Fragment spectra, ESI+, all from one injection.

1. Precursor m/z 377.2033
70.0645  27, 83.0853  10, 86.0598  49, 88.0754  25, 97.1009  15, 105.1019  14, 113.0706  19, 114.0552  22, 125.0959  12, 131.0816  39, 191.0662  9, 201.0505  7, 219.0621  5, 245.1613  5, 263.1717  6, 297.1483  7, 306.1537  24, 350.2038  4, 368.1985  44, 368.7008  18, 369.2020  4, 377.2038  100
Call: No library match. Formula: undetermined. By mass alone: 131.0816 C5H11N2O2+, 125.0959 C8H13O+, 114.0552 C5H8NO2+, 113.0706 C5H9N2O+, 105.1019 C4H13N2O+, 97.1009 C7H13+, 88.0754 C4H10NO+, 86.0598 C4H8NO+, 83.0853 C6H11+, 70.0645 C4H8N+. It comes off at 2.7 min.

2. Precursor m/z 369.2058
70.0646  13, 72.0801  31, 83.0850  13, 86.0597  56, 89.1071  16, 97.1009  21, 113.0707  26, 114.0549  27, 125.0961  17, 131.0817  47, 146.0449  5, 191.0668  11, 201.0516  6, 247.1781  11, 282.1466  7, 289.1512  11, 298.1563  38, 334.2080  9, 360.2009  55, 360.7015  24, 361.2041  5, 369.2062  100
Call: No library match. Formula: undetermined. By mass alone: 146.0449 C5H8NO4+, 131.0817 C5H11N2O2+, 125.0961 C8H13O+, 114.0549 C5H8NO2+, 113.0707 C5H9N2O+, 97.1009 C7H13+, 89.1071 C4H13N2+, 86.0597 C4H8NO+, 83.0850 C6H11+, 72.0801 C4H10N+, 70.0646 C4H8N+. It comes off at 2.8 min.

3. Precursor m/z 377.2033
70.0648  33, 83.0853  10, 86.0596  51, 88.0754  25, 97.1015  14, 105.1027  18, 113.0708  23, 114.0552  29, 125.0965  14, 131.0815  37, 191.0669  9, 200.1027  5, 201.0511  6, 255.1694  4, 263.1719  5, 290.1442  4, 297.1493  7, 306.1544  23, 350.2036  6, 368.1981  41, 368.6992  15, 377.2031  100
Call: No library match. Formula: undetermined. By mass alone: 131.0815 C5H11N2O2+, 125.0965 C8H13O+, 114.0552 C5H8NO2+, 113.0708 C5H9N2O+, 105.1027 C4H13N2O+, 97.1015 C7H13+, 88.0754 C4H10NO+, 86.0596 C4H8NO+, 83.0853 C6H11+, 70.0648 C4H8N+. It comes off at 2.8 min.

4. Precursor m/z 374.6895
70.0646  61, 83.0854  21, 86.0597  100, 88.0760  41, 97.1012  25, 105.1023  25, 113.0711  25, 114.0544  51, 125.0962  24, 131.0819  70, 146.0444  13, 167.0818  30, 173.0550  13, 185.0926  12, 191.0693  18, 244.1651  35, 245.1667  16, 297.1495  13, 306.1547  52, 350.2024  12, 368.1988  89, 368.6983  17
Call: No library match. Formula: undetermined. By mass alone: 173.0550 C6H9N2O4+, 167.0818 C8H11N2O2+, 131.0819 C5H11N2O2+, 125.0962 C8H13O+, 114.0544 C5H8NO2+, 113.0711 C5H9N2O+, 105.1023 C4H13N2O+, 97.1012 C7H13+, 88.0760 C4H10NO+, 86.0597 C4H8NO+, 83.0854 C6H11+, 70.0646 C4H8N+. It comes off at 2.8 min.

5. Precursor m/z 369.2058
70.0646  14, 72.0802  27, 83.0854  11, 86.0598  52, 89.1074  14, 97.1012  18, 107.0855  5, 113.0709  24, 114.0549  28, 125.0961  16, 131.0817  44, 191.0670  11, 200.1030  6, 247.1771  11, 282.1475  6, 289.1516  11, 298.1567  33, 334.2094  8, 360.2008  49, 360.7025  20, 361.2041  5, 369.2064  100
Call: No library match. Formula: undetermined. By mass alone: 131.0817 C5H11N2O2+, 125.0961 C8H13O+, 114.0549 C5H8NO2+, 113.0709 C5H9N2O+, 107.0855 C8H11+, 97.1012 C7H13+, 89.1074 C4H13N2+, 86.0598 C4H8NO+, 83.0854 C6H11+, 72.0802 C4H10N+, 70.0646 C4H8N+. It comes off at 2.8 min.

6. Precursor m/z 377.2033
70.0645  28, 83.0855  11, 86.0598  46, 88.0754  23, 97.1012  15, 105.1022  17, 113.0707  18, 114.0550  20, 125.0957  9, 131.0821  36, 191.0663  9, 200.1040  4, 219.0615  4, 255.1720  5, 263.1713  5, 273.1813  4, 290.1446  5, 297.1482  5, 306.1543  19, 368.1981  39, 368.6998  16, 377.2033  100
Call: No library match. Formula: undetermined. By mass alone: 125.0957 C8H13O+, 114.0550 C5H8NO2+, 113.0707 C5H9N2O+, 105.1022 C4H13N2O+, 97.1012 C7H13+, 88.0754 C4H10NO+, 86.0598 C4H8NO+, 83.0855 C6H11+, 70.0645 C4H8N+. It comes off at 2.8 min.

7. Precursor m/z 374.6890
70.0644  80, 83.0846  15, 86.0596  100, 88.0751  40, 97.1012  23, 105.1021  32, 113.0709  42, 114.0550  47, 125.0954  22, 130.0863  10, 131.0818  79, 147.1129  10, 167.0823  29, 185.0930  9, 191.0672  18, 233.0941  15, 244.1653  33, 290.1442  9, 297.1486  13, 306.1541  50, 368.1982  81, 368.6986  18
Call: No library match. Formula: undetermined. By mass alone: 147.1129 C6H15N2O2+, 131.0818 C5H11N2O2+, 130.0863 C6H12NO2+, 114.0550 C5H8NO2+, 113.0709 C5H9N2O+, 105.1021 C4H13N2O+, 97.1012 C7H13+, 88.0751 C4H10NO+, 86.0596 C4H8NO+. It comes off at 2.8 min.

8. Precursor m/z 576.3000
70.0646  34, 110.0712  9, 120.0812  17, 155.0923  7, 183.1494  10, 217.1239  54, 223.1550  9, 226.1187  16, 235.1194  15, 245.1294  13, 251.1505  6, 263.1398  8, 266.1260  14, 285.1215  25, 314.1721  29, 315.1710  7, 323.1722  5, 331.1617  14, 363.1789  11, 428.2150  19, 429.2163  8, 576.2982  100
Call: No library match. Formula: undetermined. By mass alone: 155.0923 C6H11N4O+, 120.0812 C8H10N+, 110.0712 C5H8N3+, 70.0646 C4H8N+. It comes off at 2.8 min.

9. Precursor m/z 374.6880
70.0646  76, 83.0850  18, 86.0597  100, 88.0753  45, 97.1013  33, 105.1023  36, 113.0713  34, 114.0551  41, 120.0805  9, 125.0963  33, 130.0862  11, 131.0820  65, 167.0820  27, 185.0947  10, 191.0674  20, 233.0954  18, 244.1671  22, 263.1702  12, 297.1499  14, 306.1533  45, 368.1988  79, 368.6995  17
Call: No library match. Formula: undetermined. By mass alone: 131.0820 C5H11N2O2+, 130.0862 C6H12NO2+, 125.0963 C8H13O+, 120.0805 C8H10N+, 114.0551 C5H8NO2+, 113.0713 C5H9N2O+, 105.1023 C4H13N2O+, 97.1013 C7H13+, 88.0753 C4H10NO+, 86.0597 C4H8NO+, 83.0850 C6H11+, 70.0646 C4H8N+. It comes off at 2.8 min.

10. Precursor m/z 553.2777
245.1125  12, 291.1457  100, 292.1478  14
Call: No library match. Formula: undetermined. It comes off at 2.8 min.

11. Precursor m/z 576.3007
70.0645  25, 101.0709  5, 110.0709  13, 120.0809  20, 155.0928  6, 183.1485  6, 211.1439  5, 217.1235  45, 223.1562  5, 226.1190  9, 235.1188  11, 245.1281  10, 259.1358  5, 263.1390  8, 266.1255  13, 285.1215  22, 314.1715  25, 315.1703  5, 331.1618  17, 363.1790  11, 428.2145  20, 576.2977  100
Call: Best ion formula, uncertain: C23H42N7O10+. This spectrum alone may not be enough to confirm it. Estimated probability 0.68. It comes off at 2.8 min.
Assigned peaks: 576.2977 precursor | 428.2145 C18H30N5O7+ | 331.1618 C13H23N4O6+ | 315.1703 C18H23N2O3+ | 263.1390 C14H19N2O3+ | 245.1281 C14H17N2O2+ | 235.1188 C11H15N4O2+ | 226.1190 C10H16N3O3+ | 223.1562 C13H21NO2+• | 211.1439 C11H19N2O2+ | 183.1485 C10H19N2O+ | 155.0928 C6H11N4O+ | 120.0809 C8H10N+ | 110.0709 C5H8N3+ | 101.0709 C4H9N2O+ | 70.0645 C4H8N+

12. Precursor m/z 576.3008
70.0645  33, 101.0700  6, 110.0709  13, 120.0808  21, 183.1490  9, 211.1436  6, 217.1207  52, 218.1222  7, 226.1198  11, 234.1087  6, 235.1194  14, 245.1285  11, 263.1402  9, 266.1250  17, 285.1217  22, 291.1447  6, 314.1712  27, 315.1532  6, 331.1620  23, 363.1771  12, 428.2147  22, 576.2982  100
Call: Best ion formula, uncertain: C23H42N7O10+. This spectrum alone may not be enough to confirm it. Estimated probability 0.61. It comes off at 2.9 min.
Assigned peaks: 576.2982 precursor | 363.1771 C15H27N2O8+ | 285.1217 C14H15N5O2+• | 266.1250 C11H16N5O3+ | 245.1285 C14H17N2O2+ | 235.1194 C11H15N4O2+ | 226.1198 C12H18O4+• | 217.1207 C12H15N3O+• | 211.1436 C11H19N2O2+ | 183.1490 C10H19N2O+ | 120.0808 C8H10N+ | 110.0709 C5H8N3+ | 101.0700 C4H9N2O+ | 70.0645 C4H8N+

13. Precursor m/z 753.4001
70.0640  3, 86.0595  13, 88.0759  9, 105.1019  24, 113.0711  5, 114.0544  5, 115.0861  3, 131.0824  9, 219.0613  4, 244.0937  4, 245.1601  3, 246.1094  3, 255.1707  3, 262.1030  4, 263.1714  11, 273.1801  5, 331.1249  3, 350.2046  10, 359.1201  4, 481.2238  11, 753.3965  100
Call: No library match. Formula: undetermined. By mass alone: 115.0861 C5H11N2O+, 114.0544 C5H8NO2+, 113.0711 C5H9N2O+, 105.1019 C4H13N2O+, 88.0759 C4H10NO+, 86.0595 C4H8NO+. It comes off at 2.9 min.

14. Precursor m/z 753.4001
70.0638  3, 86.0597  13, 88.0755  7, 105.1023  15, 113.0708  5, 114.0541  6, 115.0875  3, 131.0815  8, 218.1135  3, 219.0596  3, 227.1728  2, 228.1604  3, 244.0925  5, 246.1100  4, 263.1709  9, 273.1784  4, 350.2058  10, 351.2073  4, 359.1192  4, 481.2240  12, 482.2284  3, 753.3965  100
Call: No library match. Formula: undetermined. By mass alone: 131.0815 C5H11N2O2+, 113.0708 C5H9N2O+, 105.1023 C4H13N2O+, 88.0755 C4H10NO+, 86.0597 C4H8NO+. It comes off at 2.9 min.

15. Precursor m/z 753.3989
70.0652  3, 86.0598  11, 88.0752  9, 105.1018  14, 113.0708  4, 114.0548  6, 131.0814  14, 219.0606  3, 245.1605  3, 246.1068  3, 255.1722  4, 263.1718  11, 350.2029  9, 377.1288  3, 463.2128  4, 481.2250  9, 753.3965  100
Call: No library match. Formula: undetermined. By mass alone: 131.0814 C5H11N2O2+, 114.0548 C5H8NO2+, 113.0708 C5H9N2O+, 105.1018 C4H13N2O+, 88.0752 C4H10NO+, 86.0598 C4H8NO+, 70.0652 C4H8N+. It comes off at 2.9 min.

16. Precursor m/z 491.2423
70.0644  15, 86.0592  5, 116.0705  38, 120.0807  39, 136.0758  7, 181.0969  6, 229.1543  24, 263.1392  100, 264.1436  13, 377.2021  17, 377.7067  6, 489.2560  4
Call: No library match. Ranked ion formulas (unconfirmed): C22H39N2O8S+ (score 0.13, explains 73%). By mass alone: 136.0758 C8H10NO+, 120.0807 C8H10N+, 116.0705 C5H10NO2+. It comes off at 2.9 min.

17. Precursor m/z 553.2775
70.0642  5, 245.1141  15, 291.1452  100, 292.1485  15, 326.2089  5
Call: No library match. Formula: undetermined. It comes off at 2.9 min.

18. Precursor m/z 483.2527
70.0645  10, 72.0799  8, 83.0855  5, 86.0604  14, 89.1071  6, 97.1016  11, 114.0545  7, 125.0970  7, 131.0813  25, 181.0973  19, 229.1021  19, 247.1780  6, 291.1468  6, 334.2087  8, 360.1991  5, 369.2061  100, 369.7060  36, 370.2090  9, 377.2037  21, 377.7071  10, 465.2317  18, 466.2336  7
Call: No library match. Formula: undetermined. By mass alone: 131.0813 C5H11N2O2+, 114.0545 C5H8NO2+, 97.1016 C7H13+, 89.1071 C4H13N2+, 86.0604 C4H8NO+, 83.0855 C6H11+, 70.0645 C4H8N+. It comes off at 2.9 min.

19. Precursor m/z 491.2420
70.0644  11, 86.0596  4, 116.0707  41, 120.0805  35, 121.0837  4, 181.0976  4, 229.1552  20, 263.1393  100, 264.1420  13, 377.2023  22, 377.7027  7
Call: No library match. Formula: undetermined. By mass alone: 120.0805 C8H10N+, 116.0707 C5H10NO2+. It comes off at 2.9 min.

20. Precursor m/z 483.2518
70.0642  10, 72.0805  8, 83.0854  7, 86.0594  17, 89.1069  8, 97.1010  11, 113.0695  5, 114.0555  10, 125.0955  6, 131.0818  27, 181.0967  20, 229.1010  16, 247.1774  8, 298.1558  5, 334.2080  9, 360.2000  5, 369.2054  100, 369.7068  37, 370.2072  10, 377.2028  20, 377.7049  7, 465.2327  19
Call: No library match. Formula: undetermined. By mass alone: 131.0818 C5H11N2O2+, 97.1010 C7H13+, 89.1069 C4H13N2+, 86.0594 C4H8NO+, 83.0854 C6H11+, 72.0805 C4H10N+. It comes off at 2.9 min.

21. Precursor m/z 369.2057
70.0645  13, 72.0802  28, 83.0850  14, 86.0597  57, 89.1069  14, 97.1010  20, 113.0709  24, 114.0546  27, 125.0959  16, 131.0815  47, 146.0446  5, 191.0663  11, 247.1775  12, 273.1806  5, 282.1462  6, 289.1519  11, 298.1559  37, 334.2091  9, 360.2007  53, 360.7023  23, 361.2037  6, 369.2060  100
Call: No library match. Formula: undetermined. By mass alone: 146.0446 C5H8NO4+, 131.0815 C5H11N2O2+, 125.0959 C8H13O+, 114.0546 C5H8NO2+, 113.0709 C5H9N2O+, 97.1010 C7H13+, 89.1069 C4H13N2+, 86.0597 C4H8NO+, 83.0850 C6H11+, 72.0802 C4H10N+, 70.0645 C4H8N+. It comes off at 3.0 min.

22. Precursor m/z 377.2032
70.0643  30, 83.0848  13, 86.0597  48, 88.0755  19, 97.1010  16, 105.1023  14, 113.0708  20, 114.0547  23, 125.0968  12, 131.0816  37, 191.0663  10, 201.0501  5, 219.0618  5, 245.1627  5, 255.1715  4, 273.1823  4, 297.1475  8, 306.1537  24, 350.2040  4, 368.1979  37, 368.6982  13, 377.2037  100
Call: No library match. Formula: undetermined. By mass alone: 131.0816 C5H11N2O2+, 114.0547 C5H8NO2+, 113.0708 C5H9N2O+, 105.1023 C4H13N2O+, 97.1010 C7H13+, 88.0755 C4H10NO+, 86.0597 C4H8NO+. It comes off at 3.0 min.

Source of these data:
Species: Burkholderia
Instrument: impact
Medium: LB
Strain: Burkholderia dolosa AU0645
Time: 24 h
Extract: solid-phase extraction
Project: Burkholderia trimethoprim LB
Tags: Burkholderia, Trimethoprim
